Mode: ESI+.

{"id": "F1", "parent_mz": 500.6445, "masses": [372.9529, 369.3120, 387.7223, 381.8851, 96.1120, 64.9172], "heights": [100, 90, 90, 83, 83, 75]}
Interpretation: Reads as inorganic or metal-containing ion. Eluted at 11 s. Energy setting: 55.

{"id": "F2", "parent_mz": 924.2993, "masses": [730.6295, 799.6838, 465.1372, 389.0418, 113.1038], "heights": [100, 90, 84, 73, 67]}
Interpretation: Best ion formula, uncertain: C56H46NO12+. Eluted at 13 s. Energy setting: 55.

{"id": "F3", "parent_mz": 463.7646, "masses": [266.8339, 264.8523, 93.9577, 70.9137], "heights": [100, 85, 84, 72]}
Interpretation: Reads as inorganic or metal-containing ion. Eluted at 22 s. Energy setting: 55.

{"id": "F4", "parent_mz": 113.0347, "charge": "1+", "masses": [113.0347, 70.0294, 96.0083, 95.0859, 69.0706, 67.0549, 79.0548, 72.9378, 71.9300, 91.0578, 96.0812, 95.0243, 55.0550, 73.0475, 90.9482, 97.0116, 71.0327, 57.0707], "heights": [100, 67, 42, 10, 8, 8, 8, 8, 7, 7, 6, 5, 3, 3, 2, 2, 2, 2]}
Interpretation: Tentatively Uracil, O=c1cc[nH]c(=O)[nH]1 (C4H4N2O2, [M+H]+). This spectrum alone may not be enough to confirm it. Eluted at 61 s. Energy setting: 55.
Candidates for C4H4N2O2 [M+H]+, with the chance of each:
53% Uracil, O=c1cc[nH]c(=O)[nH]1
47% other
Peaks:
m/z 70.0294 C3H4NO+
m/z 95.0243 C4H3N2O+
m/z 96.0083 C4H2NO2+
m/z 113.0347 C4H5N2O2+ precursor

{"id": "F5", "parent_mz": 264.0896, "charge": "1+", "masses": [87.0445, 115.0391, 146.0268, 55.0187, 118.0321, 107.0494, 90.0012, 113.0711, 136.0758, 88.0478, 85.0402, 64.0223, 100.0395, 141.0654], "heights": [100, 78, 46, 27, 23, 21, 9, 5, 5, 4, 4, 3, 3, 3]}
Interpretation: Best ion formula, uncertain: C10H18NO5S+. Eluted at 84 s. Energy setting: 55.
Peaks:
m/z 55.0187 C3H3O+
m/z 87.0445 C4H7O2+
m/z 90.0012 C2H4NOS+
m/z 107.0494 C7H7O+
m/z 115.0391 C5H7O3+
m/z 118.0321 C4H8NOS+
m/z 136.0758 C8H10NO+
m/z 146.0268 C5H8NO2S+

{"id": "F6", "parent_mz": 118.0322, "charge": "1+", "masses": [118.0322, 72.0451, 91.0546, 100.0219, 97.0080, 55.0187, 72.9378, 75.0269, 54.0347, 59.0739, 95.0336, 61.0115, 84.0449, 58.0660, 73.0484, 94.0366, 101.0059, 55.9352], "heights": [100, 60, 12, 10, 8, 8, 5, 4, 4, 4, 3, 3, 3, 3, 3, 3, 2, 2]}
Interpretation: Losses from the precursor: H2O to 100.0219. Fragments with one fitting formula: 84.0449 C4H6NO+. No confident formula. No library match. Eluted at 88 s. Energy setting: 55.

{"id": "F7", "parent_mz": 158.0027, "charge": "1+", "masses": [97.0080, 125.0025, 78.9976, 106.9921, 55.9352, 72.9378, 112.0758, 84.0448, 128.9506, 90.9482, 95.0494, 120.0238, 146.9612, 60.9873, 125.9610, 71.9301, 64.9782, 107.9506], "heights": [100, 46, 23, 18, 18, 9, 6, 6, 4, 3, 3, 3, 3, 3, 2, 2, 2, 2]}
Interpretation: No confident formula. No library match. Eluted at 95 s. Energy setting: 55.

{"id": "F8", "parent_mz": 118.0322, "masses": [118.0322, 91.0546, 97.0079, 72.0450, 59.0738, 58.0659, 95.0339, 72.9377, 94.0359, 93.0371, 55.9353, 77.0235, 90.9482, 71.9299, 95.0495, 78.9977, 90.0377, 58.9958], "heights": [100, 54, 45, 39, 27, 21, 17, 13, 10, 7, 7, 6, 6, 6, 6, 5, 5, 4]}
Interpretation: No confident formula. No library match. Eluted at 156 s. Energy setting: 55.

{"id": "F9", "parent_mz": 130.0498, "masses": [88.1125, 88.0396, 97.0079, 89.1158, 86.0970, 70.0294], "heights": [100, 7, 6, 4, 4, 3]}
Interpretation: Best ion formula, uncertain: C5H8NO3+. May be an in-source fragment. Much of the strong signal is not assigned to this ion. The spectrum may be mixed. Eluted at 176 s. Energy setting: 55.

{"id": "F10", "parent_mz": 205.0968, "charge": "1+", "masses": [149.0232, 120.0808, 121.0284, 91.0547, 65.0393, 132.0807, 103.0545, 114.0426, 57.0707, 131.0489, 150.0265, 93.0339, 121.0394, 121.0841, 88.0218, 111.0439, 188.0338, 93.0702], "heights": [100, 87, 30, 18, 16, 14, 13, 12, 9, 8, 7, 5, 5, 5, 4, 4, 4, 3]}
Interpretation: C11H13N2O2+; most likely C11H12N2O2 as [M+H]+. No structure assigned. Likely class: Carboxylic acids and derivatives. Eluted at 178 s. Energy setting: 55.
Candidates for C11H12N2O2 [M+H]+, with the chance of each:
21% O=C1CNC(=O)C(Cc2ccccc2)N1
79% other
Peaks:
m/z 57.0707 C4H9+
m/z 65.0393 C5H5+
m/z 91.0547 C7H7+
m/z 93.0339 C6H5O+
m/z 103.0545 C8H7+
m/z 120.0808 C8H10N+
m/z 121.0284 C7H5O2+
m/z 121.0394 C6H5N2O+
m/z 131.0489 C9H7O+
m/z 132.0807 C9H10N+

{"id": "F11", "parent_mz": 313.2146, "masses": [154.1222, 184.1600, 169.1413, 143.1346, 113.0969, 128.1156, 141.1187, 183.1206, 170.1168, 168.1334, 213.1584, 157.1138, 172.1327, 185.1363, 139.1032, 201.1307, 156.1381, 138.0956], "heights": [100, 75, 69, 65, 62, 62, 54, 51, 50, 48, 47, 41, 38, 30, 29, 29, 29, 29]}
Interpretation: No confident formula. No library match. Eluted at 217 s. Energy setting: 55.

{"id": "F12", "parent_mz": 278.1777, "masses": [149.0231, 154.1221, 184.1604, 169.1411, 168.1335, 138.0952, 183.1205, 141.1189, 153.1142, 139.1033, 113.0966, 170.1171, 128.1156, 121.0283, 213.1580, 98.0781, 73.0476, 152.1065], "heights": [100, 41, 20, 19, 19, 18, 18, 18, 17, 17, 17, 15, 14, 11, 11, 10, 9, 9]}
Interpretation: Fragments with one fitting formula: 113.0966 C7H13O+. No confident formula. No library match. Eluted at 217 s. Energy setting: 55.

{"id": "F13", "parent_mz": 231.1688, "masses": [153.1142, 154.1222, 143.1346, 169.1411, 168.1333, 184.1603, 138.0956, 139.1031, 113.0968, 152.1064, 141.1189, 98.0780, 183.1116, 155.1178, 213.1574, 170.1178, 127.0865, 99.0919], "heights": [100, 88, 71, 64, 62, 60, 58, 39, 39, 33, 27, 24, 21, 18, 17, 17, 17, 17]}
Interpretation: Fragments with one fitting formula: 170.1178 C9H16NO2+, 155.1178 C8H15N2O+, 127.0865 C6H11N2O+, 99.0919 C5H11N2+. No confident formula. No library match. Eluted at 218 s. Energy setting: 55.

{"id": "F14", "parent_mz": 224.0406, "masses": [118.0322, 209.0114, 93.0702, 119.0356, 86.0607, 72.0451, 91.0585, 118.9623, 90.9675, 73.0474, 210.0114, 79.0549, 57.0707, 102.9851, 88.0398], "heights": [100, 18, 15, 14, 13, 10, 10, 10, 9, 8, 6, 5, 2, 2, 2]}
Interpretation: No confident formula. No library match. Eluted at 224 s. Energy setting: 55.

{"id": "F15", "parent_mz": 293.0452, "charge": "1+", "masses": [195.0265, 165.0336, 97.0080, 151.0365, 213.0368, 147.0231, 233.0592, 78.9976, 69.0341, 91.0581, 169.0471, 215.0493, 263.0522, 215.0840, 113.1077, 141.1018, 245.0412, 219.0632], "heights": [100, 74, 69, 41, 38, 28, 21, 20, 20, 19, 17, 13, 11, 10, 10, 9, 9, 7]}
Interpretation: No confident formula. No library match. Eluted at 260 s. Energy setting: 55.

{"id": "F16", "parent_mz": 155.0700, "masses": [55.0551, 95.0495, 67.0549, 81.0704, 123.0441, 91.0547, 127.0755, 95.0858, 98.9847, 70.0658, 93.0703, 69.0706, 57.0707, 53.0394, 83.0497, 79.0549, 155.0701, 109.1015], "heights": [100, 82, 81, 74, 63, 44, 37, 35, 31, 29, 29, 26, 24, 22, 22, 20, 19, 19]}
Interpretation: Losses from the precursor: CH4O to 123.0441, C2H4O2 to 95.0495, CH2O2 + H2O to 91.0547, C2H2O3 to 81.0704. Fragments with one fitting formula: 127.0755 C7H11O2+, 123.0441 C7H7O2+, 95.0858 C7H11+, 95.0495 C6H7O+, 93.0703 C7H9+, 91.0547 C7H7+, 83.0497 C5H7O+, 81.0704 C6H9+. No confident formula. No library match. Eluted at 281 s. Energy setting: 55.

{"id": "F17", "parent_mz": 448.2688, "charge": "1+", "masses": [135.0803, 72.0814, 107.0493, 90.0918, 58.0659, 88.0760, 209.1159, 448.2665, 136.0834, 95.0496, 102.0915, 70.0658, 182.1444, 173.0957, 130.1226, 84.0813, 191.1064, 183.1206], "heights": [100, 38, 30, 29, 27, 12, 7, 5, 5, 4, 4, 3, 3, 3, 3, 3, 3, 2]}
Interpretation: Best ion formula, uncertain: C25H38NO6+. Eluted at 294 s. Energy setting: 55.
Candidates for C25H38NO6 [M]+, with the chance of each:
17% CC(C)(c1ccc(OCC(O)CO)cc1)c1ccc(OCC(O)C[N+](C)(C)CCO)cc1 (in silico)
83% other
Peaks:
m/z 58.0659 C3H8N+
m/z 72.0814 C4H10N+
m/z 88.0760 C4H10NO+
m/z 90.0918 C4H12NO+
m/z 95.0496 C6H7O+
m/z 102.0915 C5H12NO+
m/z 107.0493 C7H7O+
m/z 135.0803 C9H11O+
m/z 448.2665 C25H38NO6+ precursor

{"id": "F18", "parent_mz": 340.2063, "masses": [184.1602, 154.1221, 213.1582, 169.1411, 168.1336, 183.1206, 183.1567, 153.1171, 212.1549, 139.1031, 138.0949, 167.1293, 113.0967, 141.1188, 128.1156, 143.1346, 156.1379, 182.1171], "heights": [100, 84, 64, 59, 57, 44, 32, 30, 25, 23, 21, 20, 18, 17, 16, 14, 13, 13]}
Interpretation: Fragments with one fitting formula: 167.1293 C8H15N4+, 113.0967 C7H13O+. No confident formula. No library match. Eluted at 297 s. Energy setting: 55.

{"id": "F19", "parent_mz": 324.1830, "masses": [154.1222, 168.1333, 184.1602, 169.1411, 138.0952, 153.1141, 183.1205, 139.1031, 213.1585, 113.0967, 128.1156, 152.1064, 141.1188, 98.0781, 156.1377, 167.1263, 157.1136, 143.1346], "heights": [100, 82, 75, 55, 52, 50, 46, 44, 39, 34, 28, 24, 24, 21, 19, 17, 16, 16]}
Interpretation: No confident formula. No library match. Eluted at 298 s. Energy setting: 55.

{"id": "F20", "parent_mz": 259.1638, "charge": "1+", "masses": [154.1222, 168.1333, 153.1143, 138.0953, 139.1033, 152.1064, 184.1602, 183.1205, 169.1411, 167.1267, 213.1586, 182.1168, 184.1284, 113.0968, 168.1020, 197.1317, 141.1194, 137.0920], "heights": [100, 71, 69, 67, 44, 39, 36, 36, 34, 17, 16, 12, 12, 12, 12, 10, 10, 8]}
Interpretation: Losses from the precursor: CH2O2 to 213.1586, C3H9NO2 to 168.1020. Fragments with one fitting formula: 168.1020 C9H14NO2+. No confident formula. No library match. Eluted at 299 s. Energy setting: 55.

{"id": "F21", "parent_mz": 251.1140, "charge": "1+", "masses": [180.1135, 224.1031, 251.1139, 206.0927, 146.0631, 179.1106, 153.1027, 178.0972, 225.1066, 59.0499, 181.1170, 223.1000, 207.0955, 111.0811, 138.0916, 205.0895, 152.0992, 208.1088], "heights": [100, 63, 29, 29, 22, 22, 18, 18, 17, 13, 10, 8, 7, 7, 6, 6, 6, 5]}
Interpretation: Losses from the precursor: HCN to 224.1031, CH3NO to 206.0927. Fragments with one fitting formula: 153.1027 C8H13N2O+, 138.0916 C8H12NO+. No confident formula. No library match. Eluted at 304 s. Energy setting: 55.

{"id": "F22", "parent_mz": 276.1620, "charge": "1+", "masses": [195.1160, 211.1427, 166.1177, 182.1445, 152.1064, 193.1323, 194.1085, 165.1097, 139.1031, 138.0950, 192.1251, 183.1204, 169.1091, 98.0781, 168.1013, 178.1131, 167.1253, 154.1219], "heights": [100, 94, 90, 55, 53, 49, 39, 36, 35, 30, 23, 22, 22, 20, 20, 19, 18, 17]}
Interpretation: No confident formula. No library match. Eluted at 313 s. Energy setting: 55.

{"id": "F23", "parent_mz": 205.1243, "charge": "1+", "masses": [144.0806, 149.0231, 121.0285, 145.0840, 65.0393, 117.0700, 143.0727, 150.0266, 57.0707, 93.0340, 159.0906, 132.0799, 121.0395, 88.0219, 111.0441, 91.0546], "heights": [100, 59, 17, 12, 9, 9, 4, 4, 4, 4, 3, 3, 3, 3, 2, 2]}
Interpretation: Fragments with one fitting formula: 117.0700 C9H9+. No confident formula. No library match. Eluted at 320 s. Energy setting: 55.

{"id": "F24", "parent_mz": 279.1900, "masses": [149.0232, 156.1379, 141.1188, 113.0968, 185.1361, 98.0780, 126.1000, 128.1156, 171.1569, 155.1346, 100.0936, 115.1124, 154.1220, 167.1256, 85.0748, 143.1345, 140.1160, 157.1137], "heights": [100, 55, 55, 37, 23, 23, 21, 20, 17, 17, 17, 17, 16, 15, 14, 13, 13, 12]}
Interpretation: No confident formula. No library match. Eluted at 333 s. Energy setting: 55.

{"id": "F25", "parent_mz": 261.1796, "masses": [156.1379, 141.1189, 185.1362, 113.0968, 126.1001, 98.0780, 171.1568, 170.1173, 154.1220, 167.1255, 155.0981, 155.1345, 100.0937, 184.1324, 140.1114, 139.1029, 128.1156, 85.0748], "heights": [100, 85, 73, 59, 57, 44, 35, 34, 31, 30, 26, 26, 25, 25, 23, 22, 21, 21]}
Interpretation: Losses from the precursor: C3H9NO2 to 170.1173. Fragments with one fitting formula: 170.1173 C9H16NO2+. No confident formula. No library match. Eluted at 335 s. Energy setting: 55.

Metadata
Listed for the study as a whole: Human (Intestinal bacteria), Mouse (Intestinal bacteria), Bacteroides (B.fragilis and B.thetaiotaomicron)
Instrument: Thermo Q-Exactive HF
Study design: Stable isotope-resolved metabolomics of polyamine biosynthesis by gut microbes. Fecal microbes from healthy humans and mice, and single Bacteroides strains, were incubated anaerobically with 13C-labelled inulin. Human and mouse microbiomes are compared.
Sample metadata: treatment: 13C-labelled inulin tracer; time: 24 h; material: culture medium supernatant; method: Fmoc-derivatization-LC-HRMS
Study: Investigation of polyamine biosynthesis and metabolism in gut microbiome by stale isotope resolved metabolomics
